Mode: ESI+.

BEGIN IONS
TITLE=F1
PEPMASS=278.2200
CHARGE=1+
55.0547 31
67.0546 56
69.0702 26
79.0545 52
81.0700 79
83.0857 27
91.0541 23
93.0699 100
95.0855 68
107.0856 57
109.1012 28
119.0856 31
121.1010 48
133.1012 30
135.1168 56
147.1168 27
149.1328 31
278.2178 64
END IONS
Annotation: Fragments with one fitting formula: 109.1012 C8H13+, 95.0855 C7H11+, 83.0857 C6H11+, 81.0700 C6H9+, 69.0702 C5H9+, 67.0546 C5H7+, 55.0547 C4H7+. Retention 3.7 min.

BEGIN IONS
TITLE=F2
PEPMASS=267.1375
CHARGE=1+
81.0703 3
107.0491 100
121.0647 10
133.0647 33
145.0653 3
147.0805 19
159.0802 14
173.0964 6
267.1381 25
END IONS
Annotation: Likely formula C18H18O2 ([M+H]+, ion C18H19O2+). Retention 3.7 min.
Peaks: 107.0491 C7H7O+ (C11H12O lost) | 121.0647 C8H9O+ (C10H10O lost) | 133.0647 C9H9O+ (C9H10O lost) | 147.0805 C10H11O+ (C8H8O lost) | 159.0802 C11H11O+ (C7H8O lost) | 173.0964 C12H13O+ (C6H6O lost) | 267.1381 precursor
Candidates for C18H18O2 [M+H]+, with the chance of each: 4b,5,6,10b,11,12-hexahydrochrysene-2,8-diol, Oc1ccc2c(c1)CCC1c3ccc(O)cc3CCC21: 0.08 | Oc1ccc2c(c1)CCC1(C2)Cc2ccc(O)cc2C1: 0.05 | Oc1ccc2c(c1)CC1(CC2)Cc2ccc(O)cc2C1: 0.04 | something else: 0.83

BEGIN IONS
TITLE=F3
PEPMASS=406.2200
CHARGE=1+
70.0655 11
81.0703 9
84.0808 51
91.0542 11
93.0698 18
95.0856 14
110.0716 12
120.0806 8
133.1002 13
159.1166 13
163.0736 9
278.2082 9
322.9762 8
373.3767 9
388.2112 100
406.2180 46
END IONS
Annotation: Ion formula probably C20H33NNaO6+. A better scan would help confirm this. Retention 3.7 min.
Peaks: 70.0655 C4H8N+ | 81.0703 C6H9+ | 84.0808 C5H10N+ | 91.0542 C7H7+ | 93.0698 C7H9+ | 95.0856 C7H11+ | 120.0806 C8H10N+ | 133.1002 C10H13+ | 159.1166 C12H15+ | 163.0736 C8H12NaO2+ | 278.2082 C15H29NNaO2+ (C5H4O4 lost) | 406.2180 precursor

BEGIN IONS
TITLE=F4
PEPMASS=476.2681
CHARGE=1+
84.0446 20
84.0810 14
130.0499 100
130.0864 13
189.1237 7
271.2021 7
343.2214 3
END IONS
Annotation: Fragments with one fitting formula: 130.0864 C6H12NO2+, 130.0499 C5H8NO3+, 84.0810 C5H10N+, 84.0446 C4H6NO+. Retention 3.7 min.

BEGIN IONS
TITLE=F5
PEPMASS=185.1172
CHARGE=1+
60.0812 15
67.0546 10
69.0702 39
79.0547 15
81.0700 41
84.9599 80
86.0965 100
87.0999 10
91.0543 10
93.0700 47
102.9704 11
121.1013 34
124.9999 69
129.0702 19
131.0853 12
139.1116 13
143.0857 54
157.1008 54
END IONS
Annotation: Precursor loses CH2O2 to 139.1116, 3 H2O to 131.0853, CH2O2 + H2O to 121.1013. Fragments with one fitting formula: 139.1116 C9H15O+, 121.1013 C9H13+, 93.0700 C7H9+, 81.0700 C6H9+, 79.0547 C6H7+, 69.0702 C5H9+, 67.0546 C5H7+, 60.0812 C3H10N+. Retention 3.7 min.

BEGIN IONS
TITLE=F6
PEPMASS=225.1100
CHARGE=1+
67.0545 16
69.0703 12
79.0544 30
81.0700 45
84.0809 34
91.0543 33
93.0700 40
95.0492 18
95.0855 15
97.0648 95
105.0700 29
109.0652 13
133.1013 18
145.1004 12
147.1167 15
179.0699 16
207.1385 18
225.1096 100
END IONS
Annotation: Fragments with one fitting formula: 97.0648 C6H9O+, 95.0855 C7H11+, 84.0809 C5H10N+, 81.0700 C6H9+, 69.0703 C5H9+, 67.0545 C5H7+. Retention 3.7 min.

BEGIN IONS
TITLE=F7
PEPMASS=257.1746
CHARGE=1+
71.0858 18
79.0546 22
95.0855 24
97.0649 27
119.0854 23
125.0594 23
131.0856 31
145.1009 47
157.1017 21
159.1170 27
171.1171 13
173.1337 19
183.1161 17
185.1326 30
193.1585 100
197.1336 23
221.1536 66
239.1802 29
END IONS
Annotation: Likely formula C14H24O4 ([M+H]+, ion C14H25O4+). Retention 3.7 min.
Peaks: 71.0858 C5H11+ (C9H14O4 lost) | 79.0546 C6H7+ (C8H18O4 lost) | 95.0855 C7H11+ (C7H14O4 lost) | 97.0649 C6H9O+ (C8H16O3 lost) | 119.0854 C9H11+ (C5H14O4 lost) | 125.0594 C7H9O2+ (C7H16O2 lost) | 131.0856 C10H11+ (C4H14O4 lost) | 145.1009 C11H13+ (C3H12O4 lost) | 157.1017 C12H13+ (C2H12O4 lost) | 159.1170 C12H15+ (C2H10O4 lost) | 171.1171 C13H15+ (CH10O4 lost) | 185.1326 C14H17+ (H8O4 lost) | 193.1585 C13H21O+ (CH2O2 + H2O lost) | 221.1536 C14H21O2+ (2 H2O lost)
Candidates for C14H24O4 [M+H]+, with the chance of each: 3,5-dihydroxy-2-(3-oxooctyl)cyclopentane-1-carbaldehyde, CCCCCC(=O)CCC1C(O)CC(O)C1C=O: 0.05 | something else: 0.95

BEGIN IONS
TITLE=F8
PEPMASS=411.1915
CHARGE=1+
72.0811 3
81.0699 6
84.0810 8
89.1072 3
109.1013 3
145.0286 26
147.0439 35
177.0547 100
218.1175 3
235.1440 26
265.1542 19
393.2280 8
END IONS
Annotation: Likely COc1cc(C=CC(=O)NCCCCNC(=O)C=Cc2ccc(O)cc2)ccc1O (C23H26N2O5, [M+H]+). Retention 3.7 min.
Peaks: 81.0699 C6H9+ | 84.0810 C5H10N+ | 145.0286 C9H5O2+ | 147.0439 C9H7O2+ coumaroyl acylium | 177.0547 C10H9O3+ feruloyl acylium | 235.1440 C13H19N2O2+ from *NCCCCNC(=O)C=Cc1ccc(O)cc1 | 265.1542 C14H21N2O3+ (C9H6O2 lost)
Candidates for C23H26N2O5 [M+H]+, with the chance of each: COc1cc(C=CC(=O)NCCCCNC(=O)C=Cc2ccc(O)cc2)ccc1O: 0.70 | Coumaroyl feruloylputrescine, COc1cc(C=CC(=O)N(CCCCN)C(=O)C=Cc2ccc(O)cc2)ccc1O: 0.04 | something else: 0.26

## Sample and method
Organism or sample type: Mus musculus
Acquired on: Q Exactive
Sample metadata: method: C18 reverse phase, positive mode, Q Exactive; strain: C57BL/6N; sleep: ad libitum; time: necropsy; latitude and longitude as deposited: 42.06 N, 87.67 W; extract: methanol-water (1:1); material: stool; treatment: BBS (control)
Project: ONR Primary - Stool
Tags: sleep, GNPS, ONR, Stool, Metabolomics
